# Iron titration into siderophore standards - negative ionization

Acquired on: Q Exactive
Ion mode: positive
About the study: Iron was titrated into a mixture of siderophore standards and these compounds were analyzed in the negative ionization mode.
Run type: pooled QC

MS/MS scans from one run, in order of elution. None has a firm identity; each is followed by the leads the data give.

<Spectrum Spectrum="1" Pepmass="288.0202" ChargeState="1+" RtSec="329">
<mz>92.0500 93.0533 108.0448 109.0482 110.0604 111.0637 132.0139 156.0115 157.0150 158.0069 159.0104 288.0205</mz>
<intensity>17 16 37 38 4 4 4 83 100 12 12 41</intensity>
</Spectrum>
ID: The ion is C10H11ClN3O3S+.
Peaks:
92.0500 = C6H6N+
108.0448 = C6H6NO+
156.0115 = C6H6NO2S+
288.0205 = C10H11ClN3O3S+ precursor

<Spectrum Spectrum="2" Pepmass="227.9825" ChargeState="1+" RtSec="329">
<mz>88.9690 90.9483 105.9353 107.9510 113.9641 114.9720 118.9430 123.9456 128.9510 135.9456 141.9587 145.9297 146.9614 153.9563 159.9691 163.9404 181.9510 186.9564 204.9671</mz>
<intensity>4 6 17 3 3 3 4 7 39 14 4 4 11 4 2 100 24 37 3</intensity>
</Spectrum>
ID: Likely inorganic or metal-containing ion.

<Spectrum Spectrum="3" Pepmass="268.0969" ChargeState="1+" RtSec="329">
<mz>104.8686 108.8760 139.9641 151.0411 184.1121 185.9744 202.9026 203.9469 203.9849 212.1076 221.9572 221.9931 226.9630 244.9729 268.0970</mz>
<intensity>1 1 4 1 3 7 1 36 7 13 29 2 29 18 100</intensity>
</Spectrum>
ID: Likely iron adduct ion: FeC10H23NO2Na+.

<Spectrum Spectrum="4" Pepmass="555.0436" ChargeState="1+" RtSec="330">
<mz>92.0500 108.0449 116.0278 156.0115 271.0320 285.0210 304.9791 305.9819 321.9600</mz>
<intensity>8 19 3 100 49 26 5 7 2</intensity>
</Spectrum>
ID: No confident formula. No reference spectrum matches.

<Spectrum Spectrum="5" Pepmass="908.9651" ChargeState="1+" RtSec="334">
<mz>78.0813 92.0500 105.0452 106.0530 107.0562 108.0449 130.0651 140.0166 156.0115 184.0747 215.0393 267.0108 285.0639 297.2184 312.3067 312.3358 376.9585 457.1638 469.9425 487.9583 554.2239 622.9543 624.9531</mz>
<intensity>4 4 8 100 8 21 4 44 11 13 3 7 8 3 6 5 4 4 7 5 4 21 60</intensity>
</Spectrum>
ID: No confident formula. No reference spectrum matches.

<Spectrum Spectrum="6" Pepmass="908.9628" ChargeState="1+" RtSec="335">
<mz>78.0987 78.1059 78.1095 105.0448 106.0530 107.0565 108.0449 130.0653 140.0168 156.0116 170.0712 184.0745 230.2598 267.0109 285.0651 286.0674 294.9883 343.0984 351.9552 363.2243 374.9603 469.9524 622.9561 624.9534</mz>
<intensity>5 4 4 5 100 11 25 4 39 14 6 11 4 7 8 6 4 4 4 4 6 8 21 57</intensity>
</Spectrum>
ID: No confident formula. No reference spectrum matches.

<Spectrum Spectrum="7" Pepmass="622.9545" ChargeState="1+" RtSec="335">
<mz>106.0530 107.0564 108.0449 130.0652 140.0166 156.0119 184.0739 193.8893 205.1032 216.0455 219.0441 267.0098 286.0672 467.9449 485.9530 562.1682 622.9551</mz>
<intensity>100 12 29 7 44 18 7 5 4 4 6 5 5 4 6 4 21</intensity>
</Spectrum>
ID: No confident formula. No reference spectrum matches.

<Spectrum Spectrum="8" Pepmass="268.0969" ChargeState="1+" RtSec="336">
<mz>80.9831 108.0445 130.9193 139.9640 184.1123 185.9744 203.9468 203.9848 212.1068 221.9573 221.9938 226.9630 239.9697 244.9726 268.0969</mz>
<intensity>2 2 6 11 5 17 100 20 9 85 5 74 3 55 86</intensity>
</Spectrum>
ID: Likely iron adduct ion: FeC10H23NO2Na+.

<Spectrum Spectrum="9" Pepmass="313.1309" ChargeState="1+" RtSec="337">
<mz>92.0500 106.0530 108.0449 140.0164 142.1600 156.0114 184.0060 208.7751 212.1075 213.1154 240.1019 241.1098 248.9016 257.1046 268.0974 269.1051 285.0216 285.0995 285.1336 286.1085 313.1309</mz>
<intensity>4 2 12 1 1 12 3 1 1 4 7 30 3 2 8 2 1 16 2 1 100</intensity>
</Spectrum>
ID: Precursor loses C2H4 to 285.0995. No confident formula. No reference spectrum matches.

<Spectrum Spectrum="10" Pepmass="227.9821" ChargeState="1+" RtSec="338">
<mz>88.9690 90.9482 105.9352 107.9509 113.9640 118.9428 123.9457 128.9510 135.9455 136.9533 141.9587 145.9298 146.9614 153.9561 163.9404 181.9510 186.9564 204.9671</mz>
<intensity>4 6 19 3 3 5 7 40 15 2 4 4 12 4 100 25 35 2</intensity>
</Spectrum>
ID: Likely inorganic or metal-containing ion.

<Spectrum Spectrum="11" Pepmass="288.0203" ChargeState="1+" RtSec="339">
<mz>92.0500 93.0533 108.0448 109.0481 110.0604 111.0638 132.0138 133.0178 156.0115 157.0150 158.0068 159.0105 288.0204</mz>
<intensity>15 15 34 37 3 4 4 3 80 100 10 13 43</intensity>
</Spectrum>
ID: The ion is C10H11ClN3O3S+.
Peaks:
92.0500 = C6H6N+
108.0448 = C6H6NO+
156.0115 = C6H6NO2S+
159.0105 = C6H7O3S+
288.0204 = C10H11ClN3O3S+ precursor

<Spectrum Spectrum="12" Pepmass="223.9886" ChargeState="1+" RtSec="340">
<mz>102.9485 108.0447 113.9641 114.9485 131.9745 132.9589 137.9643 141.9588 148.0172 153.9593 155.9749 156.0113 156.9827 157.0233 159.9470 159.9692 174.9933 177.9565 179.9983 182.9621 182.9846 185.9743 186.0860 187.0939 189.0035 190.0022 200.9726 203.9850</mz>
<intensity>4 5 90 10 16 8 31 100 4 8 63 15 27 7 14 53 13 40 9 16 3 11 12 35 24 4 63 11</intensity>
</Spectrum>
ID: Likely inorganic or metal-containing ion.

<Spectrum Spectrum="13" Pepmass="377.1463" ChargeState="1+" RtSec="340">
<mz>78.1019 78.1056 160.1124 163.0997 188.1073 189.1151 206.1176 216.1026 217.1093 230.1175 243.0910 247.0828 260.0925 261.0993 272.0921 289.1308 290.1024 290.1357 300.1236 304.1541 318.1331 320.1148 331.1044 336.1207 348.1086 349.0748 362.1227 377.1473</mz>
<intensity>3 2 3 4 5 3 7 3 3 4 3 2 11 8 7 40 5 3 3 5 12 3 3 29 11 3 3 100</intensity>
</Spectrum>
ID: Likely metal adduct ion.

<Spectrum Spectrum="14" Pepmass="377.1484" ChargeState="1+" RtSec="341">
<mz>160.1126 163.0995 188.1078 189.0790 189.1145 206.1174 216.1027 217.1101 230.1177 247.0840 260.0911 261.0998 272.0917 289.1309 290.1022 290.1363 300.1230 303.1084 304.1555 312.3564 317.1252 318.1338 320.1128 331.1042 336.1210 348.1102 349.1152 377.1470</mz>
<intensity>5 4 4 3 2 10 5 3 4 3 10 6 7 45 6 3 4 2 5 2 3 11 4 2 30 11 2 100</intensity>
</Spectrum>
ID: Likely metal adduct ion.

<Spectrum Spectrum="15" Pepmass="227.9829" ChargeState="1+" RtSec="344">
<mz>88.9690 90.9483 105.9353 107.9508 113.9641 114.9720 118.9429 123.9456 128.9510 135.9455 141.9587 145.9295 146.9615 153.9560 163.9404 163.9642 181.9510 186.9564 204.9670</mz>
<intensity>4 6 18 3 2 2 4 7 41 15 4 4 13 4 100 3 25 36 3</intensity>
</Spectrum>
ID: Likely inorganic or metal-containing ion.

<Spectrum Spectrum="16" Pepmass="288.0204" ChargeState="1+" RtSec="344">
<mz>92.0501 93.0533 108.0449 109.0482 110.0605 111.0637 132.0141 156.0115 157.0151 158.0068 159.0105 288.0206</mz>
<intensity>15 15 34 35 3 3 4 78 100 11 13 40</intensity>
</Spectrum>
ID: The ion is C10H11ClN3O3S+.
Peaks:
92.0501 = C6H6N+
108.0449 = C6H6NO+
156.0115 = C6H6NO2S+
159.0105 = C6H7O3S+
288.0206 = C10H11ClN3O3S+ precursor

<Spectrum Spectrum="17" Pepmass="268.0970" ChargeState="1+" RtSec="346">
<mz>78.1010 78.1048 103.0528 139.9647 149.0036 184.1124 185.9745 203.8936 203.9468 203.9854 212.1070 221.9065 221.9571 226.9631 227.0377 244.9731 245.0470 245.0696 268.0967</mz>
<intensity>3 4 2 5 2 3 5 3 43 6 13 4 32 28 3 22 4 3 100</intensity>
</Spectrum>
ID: Likely iron adduct ion: FeC10H23NO2Na+.

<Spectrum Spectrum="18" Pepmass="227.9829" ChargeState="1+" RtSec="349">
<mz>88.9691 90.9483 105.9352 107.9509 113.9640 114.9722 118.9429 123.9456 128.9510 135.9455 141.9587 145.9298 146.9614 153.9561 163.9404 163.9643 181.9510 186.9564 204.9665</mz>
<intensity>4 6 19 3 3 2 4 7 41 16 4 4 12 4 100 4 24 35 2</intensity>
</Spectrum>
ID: Likely inorganic or metal-containing ion.

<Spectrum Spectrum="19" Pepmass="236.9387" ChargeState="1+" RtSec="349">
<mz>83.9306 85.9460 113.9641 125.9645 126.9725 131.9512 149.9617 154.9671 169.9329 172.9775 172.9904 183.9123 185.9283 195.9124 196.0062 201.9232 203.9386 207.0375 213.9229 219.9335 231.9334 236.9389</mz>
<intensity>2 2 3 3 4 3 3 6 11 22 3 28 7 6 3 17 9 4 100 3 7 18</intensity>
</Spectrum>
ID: Likely inorganic or metal-containing ion.
